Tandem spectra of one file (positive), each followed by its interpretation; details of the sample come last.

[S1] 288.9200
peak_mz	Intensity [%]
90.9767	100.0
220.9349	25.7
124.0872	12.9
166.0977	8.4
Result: Reads as inorganic or metal-containing ion. Estimated probability 0.80. Elutes at 4.3 min.

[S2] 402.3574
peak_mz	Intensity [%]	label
283.2628	100.0	C18H35O2+
402.3582	28.3	precursor
284.2661	22.5
57.0704	3.5
59.0608	3.4
90.9768	2.0
Result: Ion formula probably C23H48NO4+. Estimated probability 0.76. Elutes at 4.3 min.
Candidates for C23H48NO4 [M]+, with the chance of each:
- 2-hexadecanoyloxyethyl-bis(2-hydroxyethyl)-methylazanium, CCCCCCCCCCCCCCCC(=O)OCC[N+](C)(CCO)CCO (30%)
- something else (70%)

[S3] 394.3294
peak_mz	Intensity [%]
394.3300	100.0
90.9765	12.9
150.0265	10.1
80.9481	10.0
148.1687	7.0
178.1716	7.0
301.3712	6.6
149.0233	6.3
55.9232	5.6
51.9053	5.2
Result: The ion is C22H45NNaO3+. Another ion of the same compound would help confirm this. Elutes at 4.4 min.

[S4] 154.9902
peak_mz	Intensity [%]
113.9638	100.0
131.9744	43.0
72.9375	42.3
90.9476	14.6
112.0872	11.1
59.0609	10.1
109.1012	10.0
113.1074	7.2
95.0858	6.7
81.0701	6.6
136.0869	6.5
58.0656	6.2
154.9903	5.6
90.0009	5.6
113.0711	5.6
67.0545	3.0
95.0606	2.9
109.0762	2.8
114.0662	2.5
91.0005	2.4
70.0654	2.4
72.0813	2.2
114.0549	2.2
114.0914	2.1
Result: Probably not a sample metabolite as such: iron adduct ion, FeC4H7N2O+. Estimated probability 0.96. Elutes at 4.4 min.

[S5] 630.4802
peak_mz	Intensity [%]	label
89.0598	100.0	C4H9O2+
133.0861	45.9	C6H13O3+
57.0704	20.9	C4H9+
71.0859	19.9	C5H11+
85.1013	19.5	C6H13+
177.1120	10.2	C8H17O4+
73.0651	8.8	C4H9O+
87.0442	8.2	C4H7O2+
117.0908	3.2
243.2332	3.0
287.2572	2.5
506.1748	2.2
87.9598	2.2
525.1464	2.2
221.1396	2.1
97.1010	2.1
598.9924	2.0
Result: Tentatively CCCCCCCCCCCOCCOCCOCCOCCOCCOCCOCCOCCOCCOCCO or a related isomer (C31H64O11, [M+NH4]+). Likely class: Organooxygen compounds. Estimated probability 0.61. Elutes at 4.4 min.
Candidates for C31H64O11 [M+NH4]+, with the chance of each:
- CCCCCCCCCCCOCCOCCOCCOCCOCCOCCOCCOCCOCCOCCO (61%)
- something else (39%)

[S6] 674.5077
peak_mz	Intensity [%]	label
89.0599	100.0	C4H9O2+
87.0443	72.9	C4H7O2+
133.0864	47.8	C6H13O3+
57.0704	31.2	C4H9+
85.1012	13.3	C6H13+
177.1119	13.0	C8H17O4+
59.0497	11.1	C3H7O+
117.0911	10.6	C6H13O2+
71.0859	10.3	C5H11+
88.0477	7.8
71.9277	7.1
527.4582	6.9
295.0262	6.1
540.4524	5.5
Result: Tentatively CCCCCCCCCCCOCCOCCOCCOCCOCCOCCOCCOCCOCCOCCOCCO or a related isomer (C33H68O12, [M+NH4]+). Estimated probability 0.64. Elutes at 4.4 min.
Candidates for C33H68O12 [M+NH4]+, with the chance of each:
- CCCCCCCCCCCOCCOCCOCCOCCOCCOCCOCCOCCOCCOCCOCCO (64%)
- something else (36%)

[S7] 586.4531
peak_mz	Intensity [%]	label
89.0599	100.0	C4H9O2+
133.0860	50.9	C6H13O3+
57.0704	18.9	C4H9+
85.1013	15.9	C6H13+
71.0859	14.0	C5H11+
177.1125	12.2	C8H17O4+
117.0910	4.1	C6H13O2+
87.0443	2.9
73.0652	2.9
99.1169	2.8
447.3440	2.5
Result: Tentatively CCCCCCCCCCCOCCOCCOCCOCCOCCOCCOCCOCCOCCO or a related isomer (C29H60O10, [M+NH4]+). Likely class: Organooxygen compounds. Estimated probability 0.53. Elutes at 4.4 min.
Candidates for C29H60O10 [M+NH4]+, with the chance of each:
- CCCCCCCCCCCOCCOCCOCCOCCOCCOCCOCCOCCOCCO (53%)
- something else (47%)

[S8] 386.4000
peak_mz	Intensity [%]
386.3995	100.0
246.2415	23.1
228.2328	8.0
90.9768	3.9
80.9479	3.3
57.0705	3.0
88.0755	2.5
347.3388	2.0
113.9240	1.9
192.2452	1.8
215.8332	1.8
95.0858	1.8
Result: The ion is C24H52NO2+. A better scan would help confirm this. Elutes at 4.4 min.

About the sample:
MS platform: Q Exactive
Method: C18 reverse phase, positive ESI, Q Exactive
Run type: blank
